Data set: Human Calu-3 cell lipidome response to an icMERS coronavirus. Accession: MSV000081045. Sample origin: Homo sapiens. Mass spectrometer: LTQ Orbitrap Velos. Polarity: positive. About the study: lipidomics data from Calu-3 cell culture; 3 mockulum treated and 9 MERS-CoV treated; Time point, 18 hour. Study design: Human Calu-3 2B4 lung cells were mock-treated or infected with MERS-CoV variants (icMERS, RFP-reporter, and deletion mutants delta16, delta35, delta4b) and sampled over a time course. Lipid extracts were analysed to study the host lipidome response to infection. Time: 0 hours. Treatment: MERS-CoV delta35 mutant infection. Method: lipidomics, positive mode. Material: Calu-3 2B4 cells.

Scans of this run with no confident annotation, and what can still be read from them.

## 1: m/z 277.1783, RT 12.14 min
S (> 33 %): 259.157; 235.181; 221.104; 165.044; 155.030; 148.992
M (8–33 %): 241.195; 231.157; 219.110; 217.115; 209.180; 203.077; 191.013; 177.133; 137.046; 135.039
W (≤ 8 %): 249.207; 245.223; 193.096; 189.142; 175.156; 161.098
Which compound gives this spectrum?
The ion is C17H25O3+. This scan alone may not settle the call. Some main peaks are unassigned, so the spectrum may be mixed.

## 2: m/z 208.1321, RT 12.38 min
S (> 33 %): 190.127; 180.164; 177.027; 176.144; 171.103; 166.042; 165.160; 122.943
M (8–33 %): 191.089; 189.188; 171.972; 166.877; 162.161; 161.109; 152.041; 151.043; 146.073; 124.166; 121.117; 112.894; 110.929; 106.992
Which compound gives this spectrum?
Ion formula probably C12H18NO2+. Some main peaks are unassigned, so the spectrum may be mixed.

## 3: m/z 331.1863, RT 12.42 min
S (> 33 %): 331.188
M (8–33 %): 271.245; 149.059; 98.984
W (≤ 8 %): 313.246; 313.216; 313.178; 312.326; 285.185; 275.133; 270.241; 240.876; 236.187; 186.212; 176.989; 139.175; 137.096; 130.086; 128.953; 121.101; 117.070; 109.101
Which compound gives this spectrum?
Ion formula probably C18H28NaO4+. This scan alone may not settle the call.

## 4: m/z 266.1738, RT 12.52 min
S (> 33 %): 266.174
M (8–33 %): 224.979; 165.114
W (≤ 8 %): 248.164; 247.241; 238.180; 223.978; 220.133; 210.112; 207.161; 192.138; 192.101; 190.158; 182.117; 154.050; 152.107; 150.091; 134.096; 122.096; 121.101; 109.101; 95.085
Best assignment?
Likely formula C15H23NO3 ([M+H]+, ion C15H24NO3+).
Assigned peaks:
95.085 C7H11+
109.101 C8H13+
121.101 C9H13+
122.096 C8H12N+
134.096 C9H12N+
150.091 C9H12NO+
152.107 C9H14NO+
154.050 C7H8NO3+
165.114 C10H15NO+•
182.117 C10H16NO2+ loss of C5H8O
190.158 C13H20N+ loss of C2H4O3
192.101 C11H14NO2+ loss of C4H10O
192.138 C12H18NO+ loss of C3H6O2
207.161 C13H21NO+•
210.112 C11H16NO3+ loss of C4H8
220.133 C13H18NO2+ loss of C2H6O
238.180 C14H24NO2+ loss of CO
248.164 C15H22NO2+ loss of H2O
266.174 C15H24NO3+ (precursor)

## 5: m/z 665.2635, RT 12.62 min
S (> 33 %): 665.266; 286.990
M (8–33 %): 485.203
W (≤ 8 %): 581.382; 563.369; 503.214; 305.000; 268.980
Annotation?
Mass differences fit C6H12O6 to 485.203. Ranked ion formulas (unconfirmed): C33H42N2NaO11+ (86% of fragment height). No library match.

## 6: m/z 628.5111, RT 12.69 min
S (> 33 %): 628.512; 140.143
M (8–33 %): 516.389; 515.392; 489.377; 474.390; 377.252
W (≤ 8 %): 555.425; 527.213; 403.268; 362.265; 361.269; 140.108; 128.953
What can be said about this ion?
Ranked ion formulas (unconfirmed): C36H70NO7+ (77% of fragment height). Under C36H70NO7+: assigned ions: 555.425 C32H59O7+, 516.389 C28H54NO7+, 515.392 C29H55O7+, 489.377 C27H53O7+, 403.268 C21H39O7+, 377.252 C19H37O7+, 140.143 C9H18N+. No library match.

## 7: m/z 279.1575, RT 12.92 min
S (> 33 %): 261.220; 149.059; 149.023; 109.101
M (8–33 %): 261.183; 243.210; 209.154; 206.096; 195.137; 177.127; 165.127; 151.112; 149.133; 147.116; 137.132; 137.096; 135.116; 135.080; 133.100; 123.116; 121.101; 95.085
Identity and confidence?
Likely formula C16H22O4 ([M+H]+, ion C16H23O4+). Class: Benzene and substituted derivatives.
Assigned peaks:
95.085 C7H11+
109.101 C8H13+
121.101 C9H13+
123.116 C9H15+
133.100 C10H13+
135.080 C9H11O+
135.116 C10H15+
137.096 C9H13O+
137.132 C10H17+
147.116 C11H15+
149.023 C8H5O3+
149.059 C9H9O2+
149.133 C11H17+
151.112 C10H15O+
165.127 C11H17O+
177.127 C12H17O+
195.137 C12H19O2+ loss of C4H4O2
209.154 C13H21O2+ loss of C3H2O2
Ranked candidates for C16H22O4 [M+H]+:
Dibutyl phthalate, CCCCOC(=O)c1ccccc1C(=O)OCCCC: 0.20
Diisobutyl phthalate, CC(C)COC(=O)c1ccccc1C(=O)OCC(C)C: 0.08
Octyl hydrogen phthalate, CCCCCCCCOC(=O)c1ccccc1C(=O)O: 0.04
MEHP, CCCCC(CC)COC(=O)c1ccccc1C(=O)O: 0.03
di-sec-butyl phthalate, CCC(C)OC(=O)c1ccccc1C(=O)OC(C)CC: 0.03
other: 0.62

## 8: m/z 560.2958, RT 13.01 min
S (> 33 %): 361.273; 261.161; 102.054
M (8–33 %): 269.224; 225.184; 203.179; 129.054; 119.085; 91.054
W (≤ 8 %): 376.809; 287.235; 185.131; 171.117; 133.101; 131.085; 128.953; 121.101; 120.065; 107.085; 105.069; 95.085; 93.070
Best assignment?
By mass alone: 133.101 C10H13+, 121.101 C9H13+, 119.085 C9H11+, 107.085 C8H11+, 105.069 C8H9+, 102.054 C4H8NO2+, 95.085 C7H11+, 91.054 C7H7+. Ranked ion formulas (unconfirmed): C27H47NO9P+ (94% of fragment height). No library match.

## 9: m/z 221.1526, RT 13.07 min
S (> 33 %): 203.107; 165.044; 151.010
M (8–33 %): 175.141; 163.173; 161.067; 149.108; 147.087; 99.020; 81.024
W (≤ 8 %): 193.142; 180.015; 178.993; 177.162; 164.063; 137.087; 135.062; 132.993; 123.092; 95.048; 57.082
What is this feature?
Ion formula probably C14H21O2+. This scan alone may not settle the call. Some main peaks are unassigned, so the spectrum may be mixed.

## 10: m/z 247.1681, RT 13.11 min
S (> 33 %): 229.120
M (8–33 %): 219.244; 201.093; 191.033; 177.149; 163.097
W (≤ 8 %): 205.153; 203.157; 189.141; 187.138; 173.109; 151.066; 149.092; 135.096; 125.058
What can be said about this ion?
The ion is C16H23O2+. This scan alone may not settle the call. Some main peaks are unassigned, so the spectrum may be mixed.

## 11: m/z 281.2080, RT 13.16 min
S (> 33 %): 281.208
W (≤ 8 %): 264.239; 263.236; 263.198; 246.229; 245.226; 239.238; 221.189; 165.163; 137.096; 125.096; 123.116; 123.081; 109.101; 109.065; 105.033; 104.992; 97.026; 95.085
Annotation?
Mass differences fit H2O to 263.198, C2H4O2 to 221.189. No formula scored well. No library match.

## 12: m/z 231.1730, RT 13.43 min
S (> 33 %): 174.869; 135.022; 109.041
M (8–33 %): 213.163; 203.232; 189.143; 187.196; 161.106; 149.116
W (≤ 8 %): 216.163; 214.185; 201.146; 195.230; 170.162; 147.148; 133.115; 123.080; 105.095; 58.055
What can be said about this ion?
The ion is C16H23O+. This scan alone may not settle the call. Some main peaks are unassigned, so the spectrum may be mixed.

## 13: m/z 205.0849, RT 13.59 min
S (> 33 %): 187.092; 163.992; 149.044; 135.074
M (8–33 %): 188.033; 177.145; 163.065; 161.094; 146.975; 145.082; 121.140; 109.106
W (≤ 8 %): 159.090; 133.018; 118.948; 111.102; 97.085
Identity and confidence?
Ion formula probably C12H13O3+. This scan alone may not settle the call. Some main peaks are unassigned, so the spectrum may be mixed.

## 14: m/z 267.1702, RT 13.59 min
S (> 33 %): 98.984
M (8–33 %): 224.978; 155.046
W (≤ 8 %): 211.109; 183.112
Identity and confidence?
[M+H]+ of C12H27O4P, probably Tributyl phosphate, CCCCOP(=O)(OCCCC)OCCCC. Class: Organic phosphoric acids and derivatives.
Assigned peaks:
98.984 H4O4P+
155.046 C4H12O4P+
211.109 C8H20O4P+ (*OP(=O)(OCCCC)OCCCC)
Ranked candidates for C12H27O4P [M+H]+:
Tributyl phosphate, CCCCOP(=O)(OCCCC)OCCCC: 0.89
other: 0.11

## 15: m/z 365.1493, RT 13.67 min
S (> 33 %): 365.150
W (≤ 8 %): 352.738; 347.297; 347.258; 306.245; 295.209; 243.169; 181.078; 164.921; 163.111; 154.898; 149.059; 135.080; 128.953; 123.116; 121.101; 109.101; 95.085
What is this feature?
By mass alone: 135.080 C9H11O+, 123.116 C9H15+, 121.101 C9H13+, 109.101 C8H13+, 95.085 C7H11+. Ranked ion formulas (unconfirmed): C19H26O5P+ (52% of fragment height). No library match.

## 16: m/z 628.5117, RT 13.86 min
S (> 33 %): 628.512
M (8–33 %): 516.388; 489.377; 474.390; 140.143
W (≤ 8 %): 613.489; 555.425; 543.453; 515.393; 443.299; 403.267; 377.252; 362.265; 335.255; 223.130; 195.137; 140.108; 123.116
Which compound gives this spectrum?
Ranked ion formulas (unconfirmed): C36H70NO7+ (87% of fragment height). Under C36H70NO7+: peaks explained: 555.425 C32H59O7+, 516.388 C28H54NO7+, 515.393 C29H55O7+, 489.377 C27H53O7+, 443.299 C24H43O7+, 403.267 C21H39O7+, 377.252 C19H37O7+, 195.137 C12H19O2+. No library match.

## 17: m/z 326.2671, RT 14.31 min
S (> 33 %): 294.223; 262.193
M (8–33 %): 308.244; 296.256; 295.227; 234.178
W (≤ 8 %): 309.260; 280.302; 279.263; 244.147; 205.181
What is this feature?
Ion formula probably C19H36NO3+. Some main peaks are unassigned, so the spectrum may be mixed.

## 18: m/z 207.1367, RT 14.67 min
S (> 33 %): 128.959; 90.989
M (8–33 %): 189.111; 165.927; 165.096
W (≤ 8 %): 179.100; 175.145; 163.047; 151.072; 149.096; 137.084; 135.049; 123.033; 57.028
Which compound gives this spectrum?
The ion is C13H19O2+. This scan alone may not settle the call. Some main peaks are unassigned, so the spectrum may be mixed.

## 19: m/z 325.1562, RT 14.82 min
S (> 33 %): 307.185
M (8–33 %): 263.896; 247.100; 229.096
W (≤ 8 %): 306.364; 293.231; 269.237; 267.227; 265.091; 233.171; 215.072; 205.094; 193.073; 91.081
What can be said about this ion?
Ion formula probably C24H21O+. This scan alone may not settle the call. Some main peaks are unassigned, so the spectrum may be mixed.

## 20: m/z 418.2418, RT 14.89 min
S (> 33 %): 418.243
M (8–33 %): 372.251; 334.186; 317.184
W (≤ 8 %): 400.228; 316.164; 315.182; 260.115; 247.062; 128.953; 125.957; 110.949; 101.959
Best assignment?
Likely formula C21H31N5O4 ([M+H]+, ion C21H32N5O4+).
Assigned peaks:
315.182 C17H23N4O2+
316.164 C17H22N3O3+
317.184 C18H25N2O3+
334.186 C16H24N5O3+ loss of C5H8O
418.243 C21H32N5O4+ (precursor)

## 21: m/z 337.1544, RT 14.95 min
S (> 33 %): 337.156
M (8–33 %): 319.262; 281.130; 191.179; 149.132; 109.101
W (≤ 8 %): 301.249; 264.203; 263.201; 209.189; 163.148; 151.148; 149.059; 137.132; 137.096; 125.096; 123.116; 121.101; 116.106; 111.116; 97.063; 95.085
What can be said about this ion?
By mass alone: 163.148 C12H19+, 151.148 C11H19+, 149.132 C11H17+, 137.132 C10H17+, 137.096 C9H13O+, 125.096 C8H13O+, 123.116 C9H15+, 121.101 C9H13+, 111.116 C8H15+, 109.101 C8H13+, 95.085 C7H11+. No formula scored well. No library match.

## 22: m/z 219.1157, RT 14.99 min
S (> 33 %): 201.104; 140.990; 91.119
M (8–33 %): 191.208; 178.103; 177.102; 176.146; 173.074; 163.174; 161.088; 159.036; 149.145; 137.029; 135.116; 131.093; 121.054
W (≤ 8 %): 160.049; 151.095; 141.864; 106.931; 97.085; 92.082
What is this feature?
Mass differences fit C2H6O to 173.074. No formula scored well. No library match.
